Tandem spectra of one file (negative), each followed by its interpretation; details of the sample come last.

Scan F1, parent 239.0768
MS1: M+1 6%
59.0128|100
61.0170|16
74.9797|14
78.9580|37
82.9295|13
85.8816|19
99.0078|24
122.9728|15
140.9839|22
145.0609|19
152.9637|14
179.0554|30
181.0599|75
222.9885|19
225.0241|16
Composition C8H15O8-; not identified further. Much of the strong signal is not assigned to this ion. Observed at 10.6 min. Collision energy 30.

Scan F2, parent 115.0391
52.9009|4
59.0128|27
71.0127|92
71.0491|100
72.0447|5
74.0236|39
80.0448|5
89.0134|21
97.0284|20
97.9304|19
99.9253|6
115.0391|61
Mass differences fit CO2 to 71.0491. No formula scored well. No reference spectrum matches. The spectrum may be mixed. Observed at 10.6 min. Collision energy 30.

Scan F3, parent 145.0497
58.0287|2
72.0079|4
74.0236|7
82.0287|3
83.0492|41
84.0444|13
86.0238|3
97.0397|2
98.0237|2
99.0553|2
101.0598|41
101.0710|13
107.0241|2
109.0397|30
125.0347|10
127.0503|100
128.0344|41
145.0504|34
Composition C6H9O4-; not identified further. The spectrum may be mixed. Observed at 10.7 min. Collision energy 30.

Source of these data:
Organism or sample type: Mus musculus
Acquired on: Thermo Q Exactive HF-X Orbitrap
Extract: acetonitrile/methanol/water 4/4/2
Material: Liver
Genotype: hepatic Pptc7 knockout
Treatment: fasting 18 h
Method: HILIC negative mode
This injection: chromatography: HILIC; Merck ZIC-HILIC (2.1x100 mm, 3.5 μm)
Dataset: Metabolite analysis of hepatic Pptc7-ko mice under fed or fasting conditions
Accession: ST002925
